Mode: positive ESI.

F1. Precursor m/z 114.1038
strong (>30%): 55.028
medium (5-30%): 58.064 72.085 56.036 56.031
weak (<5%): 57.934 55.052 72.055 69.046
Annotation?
Fragments with one fitting formula: 55.028 C2H3N2+. Formula: undetermined. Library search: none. Retention time: 0.2 min.

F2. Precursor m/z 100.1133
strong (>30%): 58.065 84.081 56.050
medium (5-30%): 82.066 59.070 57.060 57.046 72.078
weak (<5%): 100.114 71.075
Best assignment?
Fragments with one fitting formula: 84.081 C5H10N+, 58.065 C3H8N+, 56.050 C3H6N+. Often a marker: 84.081 (lysine or pipecolate immonium); isomers are possible. Formula: undetermined. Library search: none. Retention time: 0.3 min.

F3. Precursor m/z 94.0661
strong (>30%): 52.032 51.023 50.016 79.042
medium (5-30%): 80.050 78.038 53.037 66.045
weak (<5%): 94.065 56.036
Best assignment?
Likely formula C6H7N ([M+H]+, ion C6H8N+). Retention time: 0.3 min.
Peak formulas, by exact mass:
- 94.065: C6H8N+ (precursor)
- 80.050: C5H6N+
- 51.023: C4H3+
Possible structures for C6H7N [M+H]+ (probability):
- 2-Methylpyridine, Cc1ccccn1: 0.21
- Aniline, Nc1ccccc1: 0.11
- 3-Methylpyridine, Cc1cccnc1: 0.07
- 4-Methylpyridine, Cc1ccncc1: 0.04
- not listed: 0.57

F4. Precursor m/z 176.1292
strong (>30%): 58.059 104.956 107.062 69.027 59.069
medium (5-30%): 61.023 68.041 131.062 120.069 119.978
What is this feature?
Ion formula probably C8H18NO3+. A better scan would help confirm this. Much of the strong signal is not assigned to this ion. Retention time: 0.3 min.

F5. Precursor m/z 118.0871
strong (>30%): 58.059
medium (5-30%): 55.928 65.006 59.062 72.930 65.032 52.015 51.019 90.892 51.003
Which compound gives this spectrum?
Composition C5H12NO2+; not identified further. Much of the strong signal is not assigned to this ion. Retention time: 0.4 min.

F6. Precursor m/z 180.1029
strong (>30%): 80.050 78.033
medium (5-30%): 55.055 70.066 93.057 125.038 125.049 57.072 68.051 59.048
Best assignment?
Ion formula probably C10H14NO2+. Retention time: 0.4 min.
Peak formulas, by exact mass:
- 80.050: C5H6N+
- 78.033: C5H4N+
- 70.066: C4H8N+
- 59.048: C3H7O+
- 55.055: C4H7+

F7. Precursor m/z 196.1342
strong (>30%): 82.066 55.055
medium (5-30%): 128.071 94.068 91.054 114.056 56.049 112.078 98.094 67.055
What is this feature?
Ion formula probably C11H18NO2+. Retention time: 0.5 min.
Peak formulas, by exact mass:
- 128.071: C6H10NO2+
- 114.056: C5H8NO2+
- 91.054: C7H7+
- 82.066: C5H8N+
- 67.055: C5H7+
- 56.049: C3H6N+
- 55.055: C4H7+

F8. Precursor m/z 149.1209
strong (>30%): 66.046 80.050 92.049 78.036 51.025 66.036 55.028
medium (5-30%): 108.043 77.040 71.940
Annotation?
Fragments with one fitting formula: 92.049 C6H6N+, 80.050 C5H6N+, 77.040 C6H5+. Formula: undetermined. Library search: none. Retention time: 0.5 min.

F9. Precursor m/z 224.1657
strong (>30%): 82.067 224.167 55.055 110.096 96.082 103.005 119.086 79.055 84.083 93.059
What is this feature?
Fragments with one fitting formula: 119.086 C9H11+, 96.082 C6H10N+, 79.055 C6H7+, 55.055 C4H7+. Formula: undetermined. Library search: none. Retention time: 0.5 min.

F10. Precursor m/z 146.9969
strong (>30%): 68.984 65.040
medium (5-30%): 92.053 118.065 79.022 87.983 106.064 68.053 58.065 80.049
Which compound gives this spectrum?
Formula: undetermined. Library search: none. Retention time: 0.5 min.

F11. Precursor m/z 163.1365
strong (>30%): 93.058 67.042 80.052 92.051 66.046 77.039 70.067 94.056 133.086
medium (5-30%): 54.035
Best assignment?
Formula: undetermined. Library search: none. Retention time: 0.7 min.

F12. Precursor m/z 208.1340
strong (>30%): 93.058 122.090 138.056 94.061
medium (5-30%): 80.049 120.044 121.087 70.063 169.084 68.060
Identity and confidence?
Ion formula probably C12H18NO2+. Retention time: 0.7 min.
Peak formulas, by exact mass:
- 138.056: C7H8NO2+
- 120.044: C7H6NO+
- 80.049: C5H6N+

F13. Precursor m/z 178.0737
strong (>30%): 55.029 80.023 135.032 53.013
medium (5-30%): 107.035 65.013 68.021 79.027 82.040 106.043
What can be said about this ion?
Fragments with one fitting formula: 55.029 C2H3N2+, 53.013 C2HN2+. Ranked ion formulas (unconfirmed): C6H13ClN3O+ (71% of fragment height). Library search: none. Retention time: 0.8 min.

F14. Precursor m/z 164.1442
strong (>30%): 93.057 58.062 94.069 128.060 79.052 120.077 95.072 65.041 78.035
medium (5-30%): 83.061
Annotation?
Ion formula probably C11H18N+. Much of the strong signal is not assigned to this ion. Retention time: 0.9 min.

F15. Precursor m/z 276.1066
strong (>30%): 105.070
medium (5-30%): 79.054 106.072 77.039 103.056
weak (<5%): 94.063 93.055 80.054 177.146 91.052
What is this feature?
Fragments with one fitting formula: 77.039 C6H5+. Formula: undetermined. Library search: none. Retention time: 0.9 min.

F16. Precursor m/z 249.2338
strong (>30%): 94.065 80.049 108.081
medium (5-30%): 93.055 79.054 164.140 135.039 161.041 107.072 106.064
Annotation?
Fragments with one fitting formula: 108.081 C7H10N+, 79.054 C6H7+. Ranked ion formulas (unconfirmed): C16H29N2+ (52% of fragment height). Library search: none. Retention time: 0.9 min.

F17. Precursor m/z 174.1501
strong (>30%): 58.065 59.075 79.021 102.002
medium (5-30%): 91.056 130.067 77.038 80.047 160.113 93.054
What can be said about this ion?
Fragments with one fitting formula: 58.065 C3H8N+. Formula: undetermined. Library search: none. Retention time: 0.9 min.

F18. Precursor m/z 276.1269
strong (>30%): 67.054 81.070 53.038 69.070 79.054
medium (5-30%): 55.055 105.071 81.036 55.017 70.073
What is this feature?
Ion formula probably C12H22NO4S+. Retention time: 1.0 min.
Peak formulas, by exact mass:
- 105.071: C8H9+
- 81.070: C6H9+
- 79.054: C6H7+
- 69.070: C5H9+
- 67.054: C5H7+
- 55.055: C4H7+
- 55.017: C3H3O+
- 53.038: C4H5+

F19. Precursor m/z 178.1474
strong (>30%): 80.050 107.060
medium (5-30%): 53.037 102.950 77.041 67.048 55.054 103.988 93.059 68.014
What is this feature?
Formula: undetermined. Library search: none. Retention time: 1.0 min.

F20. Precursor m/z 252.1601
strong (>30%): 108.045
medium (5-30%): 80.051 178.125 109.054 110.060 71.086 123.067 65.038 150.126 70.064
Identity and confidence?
Fragments with one fitting formula: 80.051 C5H6N+, 71.086 C5H11+, 70.064 C4H8N+. Ranked ion formulas (unconfirmed): C14H22NO3+ (64% of fragment height). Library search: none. Retention time: 1.0 min.

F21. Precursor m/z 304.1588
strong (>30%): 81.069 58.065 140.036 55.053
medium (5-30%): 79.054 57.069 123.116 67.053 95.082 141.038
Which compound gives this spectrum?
Fragments with one fitting formula: 79.054 C6H7+, 58.065 C3H8N+, 57.069 C4H9+, 55.053 C4H7+. Formula: undetermined. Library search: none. Retention time: 1.2 min.

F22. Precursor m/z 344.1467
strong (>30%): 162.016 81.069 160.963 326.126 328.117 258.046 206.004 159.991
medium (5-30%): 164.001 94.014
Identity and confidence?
Formula: undetermined. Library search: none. Retention time: 1.3 min.

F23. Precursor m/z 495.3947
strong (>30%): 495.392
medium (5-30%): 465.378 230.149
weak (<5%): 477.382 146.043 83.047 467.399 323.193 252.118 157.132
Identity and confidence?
Precursor loses CO to 467.399. Formula: undetermined. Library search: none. Retention time: 1.3 min.

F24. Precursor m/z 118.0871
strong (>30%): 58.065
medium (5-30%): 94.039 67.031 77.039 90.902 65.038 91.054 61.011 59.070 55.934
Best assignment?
Precursor loses C2H4O2 to 58.065. Fragments with one fitting formula: 58.065 C3H8N+. Formula: undetermined. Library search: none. Retention time: 1.3 min.

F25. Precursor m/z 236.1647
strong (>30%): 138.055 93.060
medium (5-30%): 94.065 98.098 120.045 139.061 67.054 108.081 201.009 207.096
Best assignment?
Likely formula C14H21NO2 ([M+H]+, ion C14H22NO2+). Likely class: Benzene and substituted derivatives. Retention time: 1.3 min.
Peak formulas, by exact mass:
- 138.055: C7H8NO2+
- 120.045: C7H6NO+
- 108.081: C7H10N+
- 98.098: C6H12N+
- 67.054: C5H7+
Possible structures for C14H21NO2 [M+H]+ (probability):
- heptyl 4-aminobenzoate, CCCCCCCOC(=O)c1ccc(N)cc1: 0.22
- 5-methylhexyl 4-aminobenzoate, CC(C)CCCCOC(=O)c1ccc(N)cc1: 0.04
- ethyl 4-(pentan-3-ylamino)benzoate, CCOC(=O)c1ccc(NC(CC)CC)cc1: 0.03
- not listed: 0.71

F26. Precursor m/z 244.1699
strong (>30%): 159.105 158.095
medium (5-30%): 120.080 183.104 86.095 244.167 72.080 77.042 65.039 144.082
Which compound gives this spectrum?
Ion formula probably C16H22NO+. Retention time: 1.4 min.
Peak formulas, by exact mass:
- 244.167: C16H22NO+ (precursor)
- 158.095: C11H12N+
- 144.082: C10H10N+
- 120.080: C8H10N+
- 72.080: C4H10N+
- 65.039: C5H5+

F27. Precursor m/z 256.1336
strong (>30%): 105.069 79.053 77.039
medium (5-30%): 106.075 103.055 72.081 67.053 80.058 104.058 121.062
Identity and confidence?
Ion formula probably C16H18NO2+. Retention time: 1.4 min.
Peak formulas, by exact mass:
- 105.069: C8H9+
- 103.055: C8H7+
- 79.053: C6H7+
- 77.039: C6H5+
- 72.081: C4H10N+
- 67.053: C5H7+

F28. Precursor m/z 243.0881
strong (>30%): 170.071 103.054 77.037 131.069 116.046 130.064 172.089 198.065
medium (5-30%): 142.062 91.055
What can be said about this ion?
[M+H]+ of C12H10N4O2; best candidate, uncertain: lumichrome, Cc1cc2nc3[nH]c(=O)[nH]c(=O)c3nc2cc1C. Retention time: 1.4 min.

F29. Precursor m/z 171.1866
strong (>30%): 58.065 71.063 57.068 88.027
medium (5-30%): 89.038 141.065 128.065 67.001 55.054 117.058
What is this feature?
Fragments with one fitting formula: 58.065 C3H8N+, 55.054 C4H7+. Formula: undetermined. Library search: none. Retention time: 1.5 min.

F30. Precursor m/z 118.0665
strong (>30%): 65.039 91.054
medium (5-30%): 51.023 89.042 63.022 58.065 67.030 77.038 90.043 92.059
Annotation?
Fragments with one fitting formula: 91.054 C7H7+, 77.038 C6H5+, 65.039 C5H5+, 58.065 C3H8N+, 51.023 C4H3+. Often a marker: 91.054 (benzyl or tropylium); isomers are possible. Formula: undetermined. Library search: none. Retention time: 1.5 min.

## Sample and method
Study organism: Marine sponges, algae and tunicates
Study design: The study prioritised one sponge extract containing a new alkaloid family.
Method: UPLC-QTOF MS/MS, Agilent 6545
Extract: n-BuOH partition of EtOH extract
Material: marine sponge n-BuOH extract
Data set: Marine Specimens Lab
MassIVE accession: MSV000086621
